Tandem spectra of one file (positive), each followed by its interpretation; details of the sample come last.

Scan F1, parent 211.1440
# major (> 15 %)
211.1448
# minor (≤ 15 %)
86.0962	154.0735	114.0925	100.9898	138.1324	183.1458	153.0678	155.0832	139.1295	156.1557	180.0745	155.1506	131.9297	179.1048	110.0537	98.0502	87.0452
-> [M+H]+ of C11H18N2O2; a weak lead is Cyclo(proline-leucine), CC(C)CC1NC(=O)C2CCCN2C1=O or something close to it. tR 237 s.

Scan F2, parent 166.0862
# major (> 15 %)
120.0801 [C8H10N+ phenylalanine immonium]	166.0862 [precursor]
# minor (≤ 15 %)
84.9582	103.0523 [C8H7+ (loss of CH5NO2)]	149.0578 [C9H9O2+ (loss of NH3)]	121.0847	124.0860	147.0947	143.0631	98.0563	118.0628	145.0703	148.0835	122.0828	125.0835	147.0730	81.0174	120.0479
-> [M+H]+ of C9H11NO2, probably Phenylalanine, NC(Cc1ccccc1)C(=O)O. This scan alone may not settle the call. tR 242 s.
Ranked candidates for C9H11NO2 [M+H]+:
Phenylalanine, NC(Cc1ccccc1)C(=O)O 77%
other 23%

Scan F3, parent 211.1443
# major (> 15 %)
211.1442 [precursor]
# minor (≤ 15 %)
86.0951 [C5H12N+]	154.0732	183.1482 [C10H19N2O+ (loss of CO)]	114.0893 [C6H12NO+ (loss of C5H7NO)]	98.0587 [C5H8NO+]	140.1429 [C9H18N+ (loss of C2HNO2)]	97.0662	143.9774	165.0099	167.0640	98.9831	138.1193	167.0224	168.1597	194.0791	100.0627	111.0796 [C7H11O+]
-> [M+H]+ of C11H18N2O2; a weak lead is Cyclo(proline-leucine), CC(C)CC1NC(=O)C2CCCN2C1=O or something close to it. tR 276 s.
Ranked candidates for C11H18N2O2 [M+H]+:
Cyclo(proline-leucine), CC(C)CC1NC(=O)C2CCCN2C1=O 43%
other 57%

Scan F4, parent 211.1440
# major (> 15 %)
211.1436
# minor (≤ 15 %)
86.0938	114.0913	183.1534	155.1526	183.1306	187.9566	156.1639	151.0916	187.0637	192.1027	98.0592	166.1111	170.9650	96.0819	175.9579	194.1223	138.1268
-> Ion formula probably C11H19N2O2+. tR 263 s.

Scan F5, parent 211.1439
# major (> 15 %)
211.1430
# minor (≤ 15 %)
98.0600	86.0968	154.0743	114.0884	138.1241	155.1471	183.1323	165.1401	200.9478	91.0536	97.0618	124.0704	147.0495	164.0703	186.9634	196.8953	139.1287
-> [M+H]+ of C11H18N2O2; a weak lead is Cyclo(proline-leucine), CC(C)CC1NC(=O)C2CCCN2C1=O or something close to it. tR 264 s.

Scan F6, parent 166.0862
# major (> 15 %)
120.0805 [C8H10N+ (loss of CH2O2)]
# minor (≤ 15 %)
166.0861 [precursor]	131.0475 [C9H7O+ (loss of H2O + NH3)]	121.0838	103.0509	84.9606	147.0897	124.0827	81.0112	163.0607	125.9865	119.9715	91.0535	102.9702	143.0535	148.0644	107.0516	123.0886
-> Composition C9H12NO2+; not identified further. This scan alone may not settle the call. tR 261 s.
Ranked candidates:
Cinnamic acid, O=C(O)C=Cc1ccccc1 as [M+NH4]+ 23%
Phenylalanine, NC(Cc1ccccc1)C(=O)O as [M+H]+ 10%
other 67%

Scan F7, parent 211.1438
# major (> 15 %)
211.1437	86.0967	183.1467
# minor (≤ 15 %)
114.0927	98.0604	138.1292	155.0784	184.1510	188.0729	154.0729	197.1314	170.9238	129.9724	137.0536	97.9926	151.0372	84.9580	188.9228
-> [M+H]+ of C11H18N2O2; a weak lead is Cyclo(proline-leucine), CC(C)CC1NC(=O)C2CCCN2C1=O or something close to it. tR 244 s.

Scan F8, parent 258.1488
# major (> 15 %)
258.1479 [precursor]	156.0808 [C11H10N+]	212.1447 [C15H18N+ (loss of CH2O2)]
# minor (≤ 15 %)
143.0744	170.0937	158.0949 [C11H12N+]	128.0556	145.0820	172.0373 [C10H6NO2+ (loss of C6H14)]	129.0604	173.0934	87.0646	198.1295	128.9843	172.0806	144.0959	197.1316 [C15H17+ (loss of CH3NO2)]	200.1456
-> Ion C16H20NO2+, likely [M+H]+ of C16H19NO2; structure open. tR 256 s.

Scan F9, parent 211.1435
# major (> 15 %)
211.1436 [precursor]	183.1498 [C10H19N2O+ (loss of CO)]	86.0962 [C5H12N+]
# minor (≤ 15 %)
138.1258 [C9H16N+ (loss of C2H3NO2)]	98.0658	154.0761	184.1524	114.0917 [C6H12NO+ (loss of C5H7NO)]	137.0715 [C7H9N2O+ (loss of C4H10O)]	146.0846	158.0289	168.0690	155.1554	97.0366	165.1280	166.1241	196.9719	94.0636 [C6H8N+]
-> Ion formula probably C11H19N2O2+. Class: Carboxylic acids and derivatives. tR 247 s.
Ranked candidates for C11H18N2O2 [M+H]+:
Cyclo(proline-leucine), CC(C)CC1NC(=O)C2CCCN2C1=O 34%
other 66%

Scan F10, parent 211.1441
# major (> 15 %)
211.1431 [precursor]
# minor (≤ 15 %)
183.1488 [C10H19N2O+ (loss of CO)]	86.0954 [C5H12N+]	98.0594 [C5H8NO+]	114.0931	138.1360	154.0702	123.0946	192.9681	84.9520	100.0751 [C5H10NO+]	96.0818 [C6H10N+]	155.0783	110.0598 [C6H8NO+]	163.0132	165.0751	163.1410	195.1159
-> [M+H]+ of C11H18N2O2; a weak lead is Cyclo(proline-leucine), CC(C)CC1NC(=O)C2CCCN2C1=O or something close to it. Class: Carboxylic acids and derivatives. tR 251 s.
Ranked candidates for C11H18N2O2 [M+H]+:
Cyclo(proline-leucine), CC(C)CC1NC(=O)C2CCCN2C1=O 34%
CCCCC1NC(=O)C2CCCN2C1=O 5%
other 61%

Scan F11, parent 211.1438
# major (> 15 %)
211.1448 [precursor]
# minor (≤ 15 %)
86.0954 [C5H12N+]	183.1499 [C10H19N2O+ (loss of CO)]	114.0921 [C6H12NO+ (loss of C5H7NO)]	98.0579	138.1346	154.0726	124.0744 [C7H10NO+ (loss of C4H9NO)]	184.1568	140.1458	207.9747	112.0537	180.0734	131.0003	132.0648	151.9376	191.0068	200.1110
-> [M+H]+ of C11H18N2O2; a weak lead is Cyclo(proline-leucine), CC(C)CC1NC(=O)C2CCCN2C1=O or something close to it. Class: Carboxylic acids and derivatives. tR 266 s.
Ranked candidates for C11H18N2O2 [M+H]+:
Cyclo(proline-leucine), CC(C)CC1NC(=O)C2CCCN2C1=O 34%
CCCCC1NC(=O)C2CCCN2C1=O 9%
other 57%

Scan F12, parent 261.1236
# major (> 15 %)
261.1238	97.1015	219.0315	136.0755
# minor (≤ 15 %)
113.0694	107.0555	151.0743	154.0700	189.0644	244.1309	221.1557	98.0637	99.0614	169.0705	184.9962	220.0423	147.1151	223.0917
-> Ion formula probably C14H17N2O3+. tR 245 s.

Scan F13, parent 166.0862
# major (> 15 %)
120.0804 [C8H10N+ (loss of CH2O2)]	166.0880
# minor (≤ 15 %)
84.9598	149.0583 [C9H9O2+ (loss of NH3)]	124.0859	162.0086	105.0374	143.9928	125.1236	149.1102	152.0612	103.0554	84.9450	107.0461	121.0761	140.0716	126.9898	102.9648
-> Ion C9H12NO2+, likely [M+H]+ of C9H11NO2; structure open. This scan alone may not settle the call. tR 249 s.
Ranked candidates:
Cinnamic acid, O=C(O)C=Cc1ccccc1 as [M+NH4]+ 10%
Phenylalanine, NC(Cc1ccccc1)C(=O)O as [M+H]+ 7%
2,3,5,6-tetrahydro-1H-indole-2-carboxylic acid, O=C(O)C1CC2=CCCC=C2N1 as [M+H]+ 3%
other 80%

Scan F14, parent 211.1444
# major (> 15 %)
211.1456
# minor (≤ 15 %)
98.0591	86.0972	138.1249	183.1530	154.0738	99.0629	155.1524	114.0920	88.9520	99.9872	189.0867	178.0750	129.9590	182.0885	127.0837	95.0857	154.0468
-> [M+H]+ of C11H18N2O2; a weak lead is Cyclo(proline-leucine), CC(C)CC1NC(=O)C2CCCN2C1=O or something close to it. tR 259 s.

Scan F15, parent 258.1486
# major (> 15 %)
258.1481 [precursor]	156.0811 [C11H10N+]	170.0962 [C12H12N+ (loss of C4H8O2)]	143.0738	212.1451
# minor (≤ 15 %)
168.0770	144.0777	252.9535	98.0593 [C5H8NO+]	91.0553 [C7H7+]	128.0709 [C6H10NO2+]	243.1218	84.0803 [C5H10N+]	175.1110 [C12H15O+ (loss of C4H5NO)]	174.9874	117.0338 [C8H5O+]	85.0861	139.1135
-> Ion C16H20NO2+, likely [M+H]+ of C16H19NO2; structure open. tR 256 s.

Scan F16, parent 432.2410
# major (> 15 %)
119.0863 [C9H11+]	135.0797 [C9H11O+]	147.0667
# minor (≤ 15 %)
281.1276	415.2023	136.0787	120.0947	208.0745 [C14H10NO+]	416.1812	107.0922	83.0503 [C5H7O+]	129.0467	283.2736	296.1289	127.0424	135.0328	86.0942	282.1795
-> Composition C24H34NO6+; not identified further. This scan alone may not settle the call. tR 243 s.

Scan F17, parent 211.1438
# major (> 15 %)
211.1446 [precursor]	98.0598 [C5H8NO+]
# minor (≤ 15 %)
86.0949 [C5H12N+]	154.0724	183.1466 [C10H19N2O+ (loss of CO)]	187.0761	138.1249	152.1341	186.1075	153.0651 [C7H9N2O2+ (loss of C4H10)]	128.9814	141.0562	155.1659	184.1550	94.0535	193.1545	82.0649 [C5H8N+]	114.0924 [C6H12NO+ (loss of C5H7NO)]
-> [M+H]+ of C11H18N2O2; a weak lead is Cyclo(proline-leucine), CC(C)CC1NC(=O)C2CCCN2C1=O or something close to it. Class: Carboxylic acids and derivatives. tR 257 s.
Ranked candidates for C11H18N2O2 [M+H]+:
Cyclo(proline-leucine), CC(C)CC1NC(=O)C2CCCN2C1=O 57%
CCCCC1NC(=O)C2CCCN2C1=O 6%
other 37%

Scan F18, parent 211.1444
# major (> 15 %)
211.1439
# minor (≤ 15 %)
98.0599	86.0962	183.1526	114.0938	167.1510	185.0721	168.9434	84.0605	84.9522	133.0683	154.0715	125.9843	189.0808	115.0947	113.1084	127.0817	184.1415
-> [M+H]+ of C11H18N2O2; a weak lead is Cyclo(proline-leucine), CC(C)CC1NC(=O)C2CCCN2C1=O or something close to it. tR 249 s.

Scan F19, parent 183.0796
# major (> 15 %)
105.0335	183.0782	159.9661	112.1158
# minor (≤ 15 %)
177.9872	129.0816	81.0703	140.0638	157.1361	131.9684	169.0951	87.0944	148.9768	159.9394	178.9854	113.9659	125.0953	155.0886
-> Composition C13H11O+; not identified further. This scan alone may not settle the call. tR 236 s.

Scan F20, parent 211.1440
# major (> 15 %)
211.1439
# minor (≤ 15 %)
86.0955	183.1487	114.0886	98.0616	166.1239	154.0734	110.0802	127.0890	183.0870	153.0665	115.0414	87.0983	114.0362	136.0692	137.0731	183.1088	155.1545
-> [M+H]+ of C11H18N2O2; a weak lead is Cyclo(proline-leucine), CC(C)CC1NC(=O)C2CCCN2C1=O or something close to it. tR 246 s.

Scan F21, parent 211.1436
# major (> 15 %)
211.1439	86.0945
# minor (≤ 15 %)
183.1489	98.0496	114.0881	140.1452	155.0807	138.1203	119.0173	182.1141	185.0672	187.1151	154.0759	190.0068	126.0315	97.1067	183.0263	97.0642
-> Ion formula probably C11H19N2O2+. tR 272 s.

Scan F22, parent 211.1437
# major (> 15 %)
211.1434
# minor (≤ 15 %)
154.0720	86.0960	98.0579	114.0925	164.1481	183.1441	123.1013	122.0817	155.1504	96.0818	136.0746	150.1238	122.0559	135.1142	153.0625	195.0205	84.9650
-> [M+H]+ of C11H18N2O2; a weak lead is Cyclo(proline-leucine), CC(C)CC1NC(=O)C2CCCN2C1=O or something close to it. tR 240 s.

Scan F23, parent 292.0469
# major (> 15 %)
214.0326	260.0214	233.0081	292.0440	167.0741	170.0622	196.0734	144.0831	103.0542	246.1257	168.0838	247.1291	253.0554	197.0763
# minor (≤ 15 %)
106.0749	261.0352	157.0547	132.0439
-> Mass differences fit CH4O to 260.0214. Low-mass fragments fit 103.0542 C8H7+. Tentative formulas, best first: C14H14NO2S2+, score 0.31; C10H14NO7S+, score 0.20. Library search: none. tR 249 s.

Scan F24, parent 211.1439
# major (> 15 %)
211.1442 [precursor]
# minor (≤ 15 %)
86.0974 [C5H12N+]	183.1472 [C10H19N2O+ (loss of CO)]	98.0578	114.0904 [C6H12NO+ (loss of C5H7NO)]	138.1262 [C9H16N+ (loss of C2H3NO2)]	154.0710	166.1161	165.1442	141.0970	100.1003	176.0921	157.0413	84.9615	156.0016	193.0638	86.0599 [C4H8NO+]	124.0977
-> [M+H]+ of C11H18N2O2; a weak lead is Cyclo(proline-leucine), CC(C)CC1NC(=O)C2CCCN2C1=O or something close to it. Class: Carboxylic acids and derivatives. tR 238 s.
Ranked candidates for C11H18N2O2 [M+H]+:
Cyclo(proline-leucine), CC(C)CC1NC(=O)C2CCCN2C1=O 57%
CCCCC1NC(=O)C2CCCN2C1=O 6%
other 37%

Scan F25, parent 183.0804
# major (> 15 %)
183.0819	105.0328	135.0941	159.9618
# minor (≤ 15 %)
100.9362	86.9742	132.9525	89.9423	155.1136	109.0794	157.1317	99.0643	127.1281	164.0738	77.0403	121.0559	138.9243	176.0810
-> Mass differences fit C2H2O3 to 109.0794, C6H6 to 105.0328. Formula: undetermined. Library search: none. tR 236 s.

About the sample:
Source given for the study: Escherichia coli
Acquired on: maXis 4G
Material: culture supernatant
Extract: solid-phase extraction, methanol eluate
Medium: tryptic soy broth
Title: AMG Bloom Attack
Keywords: bacteria, cultures, bloom
Repository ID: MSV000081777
